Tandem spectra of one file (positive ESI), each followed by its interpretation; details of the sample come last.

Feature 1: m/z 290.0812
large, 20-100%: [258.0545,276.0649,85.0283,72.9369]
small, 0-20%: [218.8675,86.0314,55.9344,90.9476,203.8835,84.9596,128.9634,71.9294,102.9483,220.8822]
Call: Likely iron adduct ion: FeC12H21NO2Na+. Confidence 0.58. RT 9.4 min. Energy setting: 32.

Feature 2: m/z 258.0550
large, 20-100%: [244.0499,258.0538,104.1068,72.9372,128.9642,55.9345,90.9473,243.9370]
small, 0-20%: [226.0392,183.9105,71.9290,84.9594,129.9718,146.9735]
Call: Reads as inorganic or metal-containing ion. Confidence 0.80. RT 9.4 min. Energy setting: 32.

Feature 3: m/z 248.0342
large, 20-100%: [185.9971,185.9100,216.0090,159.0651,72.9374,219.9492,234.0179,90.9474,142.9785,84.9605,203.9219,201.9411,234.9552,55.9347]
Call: Reads as inorganic or metal-containing ion. Confidence 0.80. RT 9.4 min. Energy setting: 32.

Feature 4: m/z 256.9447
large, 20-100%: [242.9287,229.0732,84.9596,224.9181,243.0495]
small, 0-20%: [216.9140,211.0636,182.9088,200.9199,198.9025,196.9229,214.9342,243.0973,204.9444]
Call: Reads as inorganic or metal-containing ion. Confidence 0.80. RT 9.4 min. Energy setting: 32.

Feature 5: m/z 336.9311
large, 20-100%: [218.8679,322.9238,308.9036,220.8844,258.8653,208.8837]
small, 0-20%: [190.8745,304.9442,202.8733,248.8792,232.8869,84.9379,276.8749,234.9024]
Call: Reads as inorganic or metal-containing ion. Confidence 0.80. The spectrum may be mixed. RT 9.4 min. Energy setting: 32.

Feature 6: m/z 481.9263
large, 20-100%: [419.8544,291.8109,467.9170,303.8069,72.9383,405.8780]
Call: Reads as inorganic or metal-containing ion. Confidence 0.80. RT 9.4 min. Energy setting: 32.

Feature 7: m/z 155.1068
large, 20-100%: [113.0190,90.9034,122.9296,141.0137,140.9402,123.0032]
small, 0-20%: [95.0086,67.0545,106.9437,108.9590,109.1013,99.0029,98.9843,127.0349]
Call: The ion is C9H15O2+. A better scan would help confirm this. Some main peaks are unassigned, so the spectrum may be mixed. The spectrum may be mixed. RT 9.4 min. Energy setting: 32.

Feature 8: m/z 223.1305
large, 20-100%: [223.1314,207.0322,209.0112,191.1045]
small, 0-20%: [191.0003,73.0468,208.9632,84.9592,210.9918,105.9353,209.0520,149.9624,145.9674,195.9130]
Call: Reads as siloxane background ion. Confidence 0.95. The spectrum may be mixed. RT 9.4 min. Energy setting: 32.

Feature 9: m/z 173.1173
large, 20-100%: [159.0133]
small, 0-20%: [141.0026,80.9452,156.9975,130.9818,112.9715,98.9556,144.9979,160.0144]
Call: The ion is C9H17O3+. May be an in-source fragment. Some main peaks are unassigned, so the spectrum may be mixed. The spectrum may be mixed. RT 9.4 min. Energy setting: 32.

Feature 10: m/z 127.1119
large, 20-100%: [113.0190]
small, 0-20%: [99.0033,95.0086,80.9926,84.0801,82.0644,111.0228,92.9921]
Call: Ion formula probably C8H15O+. Some main peaks are unassigned, so the spectrum may be mixed. The spectrum may be mixed. RT 9.4 min. Energy setting: 32.

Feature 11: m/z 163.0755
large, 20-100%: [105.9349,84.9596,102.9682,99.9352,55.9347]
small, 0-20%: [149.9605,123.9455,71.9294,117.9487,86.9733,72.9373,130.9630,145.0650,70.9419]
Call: Reads as inorganic or metal-containing ion. Confidence 0.80. The spectrum may be mixed. RT 9.4 min. Energy setting: 32.

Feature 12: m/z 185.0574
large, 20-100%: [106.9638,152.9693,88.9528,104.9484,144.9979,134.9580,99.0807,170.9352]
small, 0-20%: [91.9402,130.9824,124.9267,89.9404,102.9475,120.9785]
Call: The ion is C10H10NaO2+. Another ion of the same compound would help confirm this. Some main peaks are unassigned, so the spectrum may be mixed. The spectrum may be mixed. RT 9.4 min. Energy setting: 32.

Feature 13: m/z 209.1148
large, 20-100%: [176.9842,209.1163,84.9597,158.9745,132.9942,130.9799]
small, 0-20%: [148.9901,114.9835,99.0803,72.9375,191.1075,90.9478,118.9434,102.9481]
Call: The ion is C10H18NaO3+. Another ion of the same compound would help confirm this. Some main peaks are unassigned, so the spectrum may be mixed. The spectrum may be mixed. RT 9.4 min. Energy setting: 32.

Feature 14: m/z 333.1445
large, 20-100%: [333.1443 [precursor],191.0814 [C10H11N2O2+ (C7H10O3 lost)],174.0909 [C11H12NO+ (C6H9NO4 lost)],216.1030 [C13H14NO2+ (C4H7NO3 lost)],315.1319,215.1169,218.8679]
small, 0-20%: [188.0703 [C11H10NO2+ (C6H11NO3 lost)],231.1122 [C13H15N2O2+ (C4H6O3 lost)],148.0748,136.0761 [C8H10NO+ (C9H11NO4 lost)],188.1077 [C12H14NO+ (C5H7NO4 lost)],269.1274,138.0549 [C7H8NO2+ (C10H13NO3 lost)]]
Call: Ion C17H21N2O5+, likely [M+H]+ of C17H20N2O5; structure open. Confidence 0.84. RT 9.4 min. Energy setting: 32.

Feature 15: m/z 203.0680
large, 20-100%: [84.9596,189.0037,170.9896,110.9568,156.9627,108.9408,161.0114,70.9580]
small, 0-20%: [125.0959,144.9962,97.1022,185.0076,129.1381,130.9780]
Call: Not annotated. The spectrum may be mixed. RT 9.4 min. Energy setting: 32.

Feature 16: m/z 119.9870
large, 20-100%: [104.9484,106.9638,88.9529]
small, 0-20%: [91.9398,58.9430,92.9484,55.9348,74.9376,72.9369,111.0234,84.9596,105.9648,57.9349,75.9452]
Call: Reads as inorganic or metal-containing ion. Confidence 0.80. The spectrum may be mixed. RT 9.4 min. Energy setting: 32.

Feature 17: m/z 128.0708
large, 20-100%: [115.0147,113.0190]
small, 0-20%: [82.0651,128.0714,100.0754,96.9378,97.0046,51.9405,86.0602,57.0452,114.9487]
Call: The ion is C6H10NO2+. A better scan would help confirm this. Some main peaks are unassigned, so the spectrum may be mixed. The spectrum may be mixed. RT 9.4 min. Energy setting: 32.

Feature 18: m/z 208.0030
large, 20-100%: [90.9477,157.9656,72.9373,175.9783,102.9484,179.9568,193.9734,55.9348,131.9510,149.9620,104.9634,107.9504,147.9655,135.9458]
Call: Reads as inorganic or metal-containing ion. Confidence 0.80. RT 9.4 min. Energy setting: 32.

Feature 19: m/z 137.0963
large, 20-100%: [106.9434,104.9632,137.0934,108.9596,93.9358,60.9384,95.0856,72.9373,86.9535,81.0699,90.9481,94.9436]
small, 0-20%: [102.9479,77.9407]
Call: Neutral losses: C2H2O to 95.0856. By mass alone: 95.0856 C7H11+, 81.0699 C6H9+. The spectrum may be mixed. RT 9.4 min. Energy setting: 32.

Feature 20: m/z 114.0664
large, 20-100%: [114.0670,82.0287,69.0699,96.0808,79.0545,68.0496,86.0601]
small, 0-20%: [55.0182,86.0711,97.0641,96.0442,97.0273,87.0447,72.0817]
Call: The ion is C4H8N3O+. The spectrum may be mixed. RT 9.4 min. Energy setting: 32.

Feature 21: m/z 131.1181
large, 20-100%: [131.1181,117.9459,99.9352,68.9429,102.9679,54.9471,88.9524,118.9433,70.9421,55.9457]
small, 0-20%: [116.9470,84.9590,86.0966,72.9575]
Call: Reads as inorganic or metal-containing ion. Confidence 0.80. The spectrum may be mixed. RT 9.4 min. Energy setting: 32.

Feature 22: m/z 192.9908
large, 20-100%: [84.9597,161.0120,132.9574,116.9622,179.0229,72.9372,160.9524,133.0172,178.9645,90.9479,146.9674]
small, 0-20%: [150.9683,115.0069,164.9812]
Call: Reads as inorganic or metal-containing ion. Confidence 0.80. The spectrum may be mixed. RT 9.4 min. Energy setting: 32.

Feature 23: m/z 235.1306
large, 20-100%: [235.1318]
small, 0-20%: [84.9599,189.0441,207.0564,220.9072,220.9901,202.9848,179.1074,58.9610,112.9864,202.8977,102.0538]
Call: Ion formula probably C12H20NaO3+. A better scan would help confirm this. RT 9.4 min. Energy setting: 32.

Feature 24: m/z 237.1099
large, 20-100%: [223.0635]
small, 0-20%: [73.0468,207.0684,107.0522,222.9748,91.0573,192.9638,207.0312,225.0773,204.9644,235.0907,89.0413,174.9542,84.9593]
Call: Reads as siloxane background ion. Confidence 0.95. The spectrum may be mixed. RT 9.4 min. Energy setting: 32.

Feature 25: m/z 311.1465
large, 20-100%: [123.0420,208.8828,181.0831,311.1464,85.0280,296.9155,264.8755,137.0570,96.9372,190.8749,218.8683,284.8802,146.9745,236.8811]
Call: Ion formula probably C14H24NaO6+. This spectrum alone may not be enough to confirm it. Some main peaks are unassigned, so the spectrum may be mixed. RT 9.4 min. Energy setting: 32.

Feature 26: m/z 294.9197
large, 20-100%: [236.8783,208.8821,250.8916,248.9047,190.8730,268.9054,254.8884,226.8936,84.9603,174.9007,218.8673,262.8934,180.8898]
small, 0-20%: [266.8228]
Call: Reads as inorganic or metal-containing ion. Confidence 0.80. The spectrum may be mixed. RT 9.4 min. Energy setting: 32.

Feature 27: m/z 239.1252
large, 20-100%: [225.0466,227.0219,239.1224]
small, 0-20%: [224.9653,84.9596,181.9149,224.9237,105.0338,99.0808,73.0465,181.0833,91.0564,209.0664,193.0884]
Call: Reads as siloxane background ion. Confidence 0.95. The spectrum may be mixed. RT 9.4 min. Energy setting: 32.

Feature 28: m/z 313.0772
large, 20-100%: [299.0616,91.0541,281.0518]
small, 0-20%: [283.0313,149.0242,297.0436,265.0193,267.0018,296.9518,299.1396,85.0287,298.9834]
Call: Neutral losses: CH4O to 281.0518. By mass alone: 91.0541 C7H7+. Commonly read as 91.0541 (benzyl or tropylium), though other structures fit. RT 9.4 min. Energy setting: 32.

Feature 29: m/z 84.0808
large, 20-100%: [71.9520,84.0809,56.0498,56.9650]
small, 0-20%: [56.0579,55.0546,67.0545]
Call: The ion is C5H10N+. The spectrum may be mixed. RT 9.4 min. Energy setting: 32.

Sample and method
Source: Homo sapiens
Mass spectrometer: Thermo Q Exactive HF-X Orbitrap
Run type: standard
Material: NIST SRM 1950 blood plasma
This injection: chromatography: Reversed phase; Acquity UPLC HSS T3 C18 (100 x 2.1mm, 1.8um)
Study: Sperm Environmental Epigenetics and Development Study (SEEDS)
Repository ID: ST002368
